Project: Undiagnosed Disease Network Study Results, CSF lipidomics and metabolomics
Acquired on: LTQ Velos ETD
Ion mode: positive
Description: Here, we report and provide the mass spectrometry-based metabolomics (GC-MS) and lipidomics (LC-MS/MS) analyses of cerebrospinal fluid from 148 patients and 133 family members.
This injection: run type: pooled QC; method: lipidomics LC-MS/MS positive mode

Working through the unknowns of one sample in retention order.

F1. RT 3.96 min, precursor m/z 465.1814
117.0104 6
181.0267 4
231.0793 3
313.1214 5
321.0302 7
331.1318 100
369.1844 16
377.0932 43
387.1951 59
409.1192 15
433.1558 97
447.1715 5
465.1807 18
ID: Neutral losses: CH4O to 433.1558, C4H8 to 409.1192. Candidate ion formulas, none certain: C20H35O8P2+ 0.66. If right, neutral C20H34O8P2, [M+H]+. Assuming C20H35O8P2+: peaks explained: 447.1715 C20H33O7P2+, 433.1558 C19H31O7P2+, 409.1192 C16H27O8P2+, 377.0932 C15H23O7P2+, 369.1844 C19H30O5P+, 321.0302 C11H15O7P2+, 313.1214 C15H22O5P+, 181.0267 C5H10O5P+.

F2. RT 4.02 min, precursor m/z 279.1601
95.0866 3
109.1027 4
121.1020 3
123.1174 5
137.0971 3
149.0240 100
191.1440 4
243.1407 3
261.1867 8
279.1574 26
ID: C16H23O4+; most likely C16H22O4 as [M+H]+. No structure assigned. Class: Benzene and substituted derivatives.
Ranked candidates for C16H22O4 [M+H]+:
0.30 Dibutyl phthalate, CCCCOC(=O)c1ccccc1C(=O)OCCCC
0.07 Diisobutyl phthalate, CC(C)COC(=O)c1ccccc1C(=O)OCC(C)C
0.05 MEHP, CCCCC(CC)COC(=O)c1ccccc1C(=O)O
0.58 none of these
Assigned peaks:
279.1574 precursor
149.0240 C8H5O3+ (loss of C8H18O)
123.1174 C9H15+ (loss of C7H8O4)

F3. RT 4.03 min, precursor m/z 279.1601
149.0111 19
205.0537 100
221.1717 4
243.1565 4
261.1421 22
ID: Composition C16H23O4+; not identified further. A better scan would help confirm this. Some main peaks are unassigned, so the spectrum may be mixed.

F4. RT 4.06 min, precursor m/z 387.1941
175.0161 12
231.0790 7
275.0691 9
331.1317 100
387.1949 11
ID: Neutral losses: C4H8 to 331.1317. Candidate ion formulas, none certain: C19H32O6P+ 0.58; C24H28NaO3+ 0.09. Assuming C19H32O6P+: fragments: 331.1317 C15H24O6P+, 275.0691 C11H16O6P+, 231.0790 C10H16O4P+, 175.0161 C6H8O4P+.

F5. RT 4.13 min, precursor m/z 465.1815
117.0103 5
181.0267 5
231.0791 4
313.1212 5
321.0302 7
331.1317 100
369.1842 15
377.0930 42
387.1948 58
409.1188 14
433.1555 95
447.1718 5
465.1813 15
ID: Neutral losses: CH4O to 433.1555, C4H8 to 409.1188. Candidate ion formulas, none certain: C20H35O8P2+ 0.65. If right, neutral C20H34O8P2, [M+H]+. Assuming C20H35O8P2+: main product ions: 447.1718 C20H33O7P2+, 433.1555 C19H31O7P2+, 409.1188 C16H27O8P2+, 377.0930 C15H23O7P2+, 369.1842 C19H30O5P+, 321.0302 C11H15O7P2+, 313.1212 C15H22O5P+, 181.0267 C5H10O5P+.

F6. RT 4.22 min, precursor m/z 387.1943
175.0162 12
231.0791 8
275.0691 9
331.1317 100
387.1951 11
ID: Neutral losses: C4H8 to 331.1317. Candidate ion formulas, none certain: C19H32O6P+ 0.56; C24H28NaO3+ 0.08. Assuming C19H32O6P+: main product ions: 331.1317 C15H24O6P+, 275.0691 C11H16O6P+, 231.0791 C10H16O4P+, 175.0162 C6H8O4P+.

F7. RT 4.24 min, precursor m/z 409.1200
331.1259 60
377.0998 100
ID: Likely metal adduct ion. A better scan would help confirm this.

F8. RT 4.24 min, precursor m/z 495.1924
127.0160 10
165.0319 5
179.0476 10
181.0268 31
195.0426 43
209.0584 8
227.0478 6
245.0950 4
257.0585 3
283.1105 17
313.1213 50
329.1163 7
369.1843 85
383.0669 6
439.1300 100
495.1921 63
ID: Neutral losses: C4H8 to 439.1300. Candidate ion formulas, none certain: C21H37O9P2+ 0.82. If right, neutral C21H36O9P2, [M+H]+. Assuming C21H37O9P2+: peaks explained: 439.1300 C17H29O9P2+, 383.0669 C13H21O9P2+, 369.1843 C19H30O5P+, 329.1163 C15H22O6P+, 313.1213 C15H22O5P+, 283.1105 C14H20O4P+, 227.0478 C10H12O4P+, 209.0584 C7H14O5P+, 195.0426 C6H12O5P+, 181.0268 C5H10O5P+, 179.0476 C6H12O4P+, 165.0319 C5H10O4P+, 127.0160 C2H8O4P+.

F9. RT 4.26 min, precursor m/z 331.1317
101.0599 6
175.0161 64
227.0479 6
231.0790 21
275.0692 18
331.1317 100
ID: Ion formula probably C15H24O6P+.
Ranked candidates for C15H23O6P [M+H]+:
0.15 CCCCOP(=O)(OCC1(CO)COC1)Oc1ccccc1 (in silico)
0.85 none of these
Assigned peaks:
331.1317 precursor
275.0692 C11H16O6P+ (loss of C4H8)
231.0790 C10H16O4P+ (loss of C5H8O2)
227.0479 C10H12O4P+ (loss of C5H12O2)
175.0161 C6H8O4P+ (loss of C9H16O2)
101.0599 C5H9O2+

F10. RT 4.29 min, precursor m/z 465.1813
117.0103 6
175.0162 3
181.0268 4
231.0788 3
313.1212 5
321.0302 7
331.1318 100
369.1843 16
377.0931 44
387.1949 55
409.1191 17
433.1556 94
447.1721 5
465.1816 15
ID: Neutral losses: CH4O to 433.1556, C4H8 to 409.1191. Candidate ion formulas, none certain: C20H35O8P2+ 0.66. If right, neutral C20H34O8P2, [M+H]+. Assuming C20H35O8P2+: fragment formulas: 447.1721 C20H33O7P2+, 433.1556 C19H31O7P2+, 409.1191 C16H27O8P2+, 377.0931 C15H23O7P2+, 369.1843 C19H30O5P+, 321.0302 C11H15O7P2+, 313.1212 C15H22O5P+, 181.0268 C5H10O5P+.

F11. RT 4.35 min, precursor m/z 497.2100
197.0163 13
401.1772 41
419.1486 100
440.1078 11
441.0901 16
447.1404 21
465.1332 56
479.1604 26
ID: Ion formula probably C25H30ClN6O3+. A better scan would help confirm this.

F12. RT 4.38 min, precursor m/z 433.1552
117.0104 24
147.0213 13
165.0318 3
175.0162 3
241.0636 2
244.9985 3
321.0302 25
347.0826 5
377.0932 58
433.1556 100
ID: Ion formula probably C19H31O7P2+.
Ranked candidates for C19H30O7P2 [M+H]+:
0.16 CC(C)(C)c1ccc(OP2(=O)OCC3(COP(=O)(O)C3)CO2)c(C(C)(C)C)c1 (in silico)
0.84 none of these
Assigned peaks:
433.1556 precursor
377.0932 C15H23O7P2+ (loss of C4H8)
347.0826 C14H21O6P2+ (loss of C5H10O)
321.0302 C11H15O7P2+ (loss of C8H16)
244.9985 C5H11O7P2+ (loss of C14H20)
175.0162 C6H8O4P+
165.0318 C5H10O4P+
147.0213 C5H8O3P+

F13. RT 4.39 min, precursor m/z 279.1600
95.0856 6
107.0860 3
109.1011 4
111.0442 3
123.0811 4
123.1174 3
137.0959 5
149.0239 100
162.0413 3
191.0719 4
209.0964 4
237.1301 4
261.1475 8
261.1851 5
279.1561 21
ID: C16H23O4+; most likely C16H22O4 as [M+H]+. No structure assigned. Class: Benzene and substituted derivatives.
Ranked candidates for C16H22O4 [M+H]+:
0.30 Dibutyl phthalate, CCCCOC(=O)c1ccccc1C(=O)OCCCC
0.07 Diisobutyl phthalate, CC(C)COC(=O)c1ccccc1C(=O)OCC(C)C
0.05 MEHP, CCCCC(CC)COC(=O)c1ccccc1C(=O)O
0.58 none of these
Assigned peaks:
191.0719 C11H11O3+ (loss of C5H12O)
149.0239 C8H5O3+ (loss of C8H18O)
137.0959 C9H13O+ (loss of C7H10O3)
123.0811 C8H11O+ (loss of C8H12O3)
109.1011 C8H13+ (loss of C8H10O4)
95.0856 C7H11+ (loss of C9H12O4)

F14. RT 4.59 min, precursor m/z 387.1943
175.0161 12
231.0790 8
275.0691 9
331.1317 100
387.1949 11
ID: Neutral losses: C4H8 to 331.1317. Candidate ion formulas, none certain: C19H32O6P+ 0.56; C24H28NaO3+ 0.09. Assuming C19H32O6P+: assigned ions: 331.1317 C15H24O6P+, 275.0691 C11H16O6P+, 231.0790 C10H16O4P+, 175.0161 C6H8O4P+.

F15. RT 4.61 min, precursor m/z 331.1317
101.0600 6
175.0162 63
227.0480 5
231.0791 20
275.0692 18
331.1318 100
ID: Ion formula probably C15H24O6P+.
Ranked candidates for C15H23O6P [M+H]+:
0.15 CCCCOP(=O)(OCC1(CO)COC1)Oc1ccccc1 (in silico)
0.85 none of these
Assigned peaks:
331.1318 precursor
275.0692 C11H16O6P+ (loss of C4H8)
231.0791 C10H16O4P+ (loss of C5H8O2)
227.0480 C10H12O4P+ (loss of C5H12O2)
175.0162 C6H8O4P+ (loss of C9H16O2)
101.0600 C5H9O2+

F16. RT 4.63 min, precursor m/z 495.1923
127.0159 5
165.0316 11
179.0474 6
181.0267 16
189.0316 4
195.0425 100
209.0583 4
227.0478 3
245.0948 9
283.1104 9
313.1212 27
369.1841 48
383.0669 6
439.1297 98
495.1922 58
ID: Neutral losses: C4H8 to 439.1297. Candidate ion formulas, none certain: C21H37O9P2+ 0.84. If right, neutral C21H36O9P2, [M+H]+. Assuming C21H37O9P2+: fragments: 439.1297 C17H29O9P2+, 383.0669 C13H21O9P2+, 369.1841 C19H30O5P+, 313.1212 C15H22O5P+, 283.1104 C14H20O4P+, 245.0948 C11H18O4P+, 195.0425 C6H12O5P+, 189.0316 C7H10O4P+, 181.0267 C5H10O5P+, 179.0474 C6H12O4P+, 165.0316 C5H10O4P+, 127.0159 C2H8O4P+.

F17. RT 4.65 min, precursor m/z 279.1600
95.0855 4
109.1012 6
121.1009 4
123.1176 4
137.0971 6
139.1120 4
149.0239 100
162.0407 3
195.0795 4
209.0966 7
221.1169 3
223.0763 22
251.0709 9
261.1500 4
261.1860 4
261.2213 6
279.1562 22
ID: C16H23O4+; most likely C16H22O4 as [M+H]+. No structure assigned. Class: Benzene and substituted derivatives.
Ranked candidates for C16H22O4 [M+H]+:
0.30 Dibutyl phthalate, CCCCOC(=O)c1ccccc1C(=O)OCCCC
0.07 Diisobutyl phthalate, CC(C)COC(=O)c1ccccc1C(=O)OCC(C)C
0.05 MEHP, CCCCC(CC)COC(=O)c1ccccc1C(=O)O
0.58 none of these
Assigned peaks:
209.0966 C15H13O+ (loss of CH10O3)
149.0239 C8H5O3+ (loss of C8H18O)
137.0971 C9H13O+ (loss of C7H10O3)
109.1012 C8H13+ (loss of C8H10O4)

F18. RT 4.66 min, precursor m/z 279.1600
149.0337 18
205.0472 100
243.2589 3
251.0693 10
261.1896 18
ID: Composition C16H23O4+; not identified further. A better scan would help confirm this. Some main peaks are unassigned, so the spectrum may be mixed.

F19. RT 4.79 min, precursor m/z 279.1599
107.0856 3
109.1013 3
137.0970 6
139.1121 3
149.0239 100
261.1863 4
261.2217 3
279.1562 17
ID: C16H23O4+; most likely C16H22O4 as [M+H]+. No structure assigned. Class: Benzene and substituted derivatives.
Ranked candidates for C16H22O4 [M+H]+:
0.30 Dibutyl phthalate, CCCCOC(=O)c1ccccc1C(=O)OCCCC
0.07 Diisobutyl phthalate, CC(C)COC(=O)c1ccccc1C(=O)OCC(C)C
0.05 MEHP, CCCCC(CC)COC(=O)c1ccccc1C(=O)O
0.58 none of these
Assigned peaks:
149.0239 C8H5O3+ (loss of C8H18O)
137.0970 C9H13O+ (loss of C7H10O3)

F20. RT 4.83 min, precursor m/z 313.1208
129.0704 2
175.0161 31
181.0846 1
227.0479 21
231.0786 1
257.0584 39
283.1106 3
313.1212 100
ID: Neutral losses: C4H8 to 257.0584. Small ions: 129.0704 C10H9+. Candidate ion formulas, none certain: C20H18NaO2+ 0.11.

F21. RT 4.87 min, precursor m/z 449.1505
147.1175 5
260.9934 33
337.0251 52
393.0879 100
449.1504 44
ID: Neutral losses: C4H8 to 393.0879. Candidate ion formulas, none certain: C19H31O8P2+ 0.33; C24H27NaO5P+ 0.09.

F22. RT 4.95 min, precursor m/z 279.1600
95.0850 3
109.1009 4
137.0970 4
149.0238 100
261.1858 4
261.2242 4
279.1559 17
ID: Tentatively Dibutyl phthalate, CCCCOC(=O)c1ccccc1C(=O)OCCCC or a related isomer (C16H22O4, [M+H]+). Class: Benzene and substituted derivatives.
Ranked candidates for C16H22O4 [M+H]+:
0.50 Dibutyl phthalate, CCCCOC(=O)c1ccccc1C(=O)OCCCC
0.07 Diisobutyl phthalate, CC(C)COC(=O)c1ccccc1C(=O)OCC(C)C
0.05 MEHP, CCCCC(CC)COC(=O)c1ccccc1C(=O)O
0.38 none of these
Assigned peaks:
149.0238 C8H5O3+ (loss of C8H18O)

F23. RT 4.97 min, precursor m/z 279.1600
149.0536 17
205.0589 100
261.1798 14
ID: Composition C16H23O4+; not identified further. A better scan would help confirm this. Some main peaks are unassigned, so the spectrum may be mixed.

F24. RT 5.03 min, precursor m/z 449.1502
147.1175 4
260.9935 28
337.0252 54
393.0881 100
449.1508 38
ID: Neutral losses: C4H8 to 393.0881. Candidate ion formulas, none certain: C19H31O8P2+ 0.41; C24H27NaO5P+ 0.10.

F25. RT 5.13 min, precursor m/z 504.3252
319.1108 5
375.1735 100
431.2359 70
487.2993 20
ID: Ion formula probably C29H47NO4P+.
Ranked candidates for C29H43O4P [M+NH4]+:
0.47 CC(C)(C)c1cc2c(c(C(C)(C)C)c1)OP(=O)(O)Oc1c(cc(C(C)(C)C)cc1C(C)(C)C)C2
0.53 none of these
Assigned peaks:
487.2993 C29H44O4P+ (loss of NH3)
431.2359 C25H36O4P+ (loss of C4H11N)
375.1735 C21H28O4P+ (loss of C8H19N)
319.1108 C17H20O4P+ (loss of C12H27N)
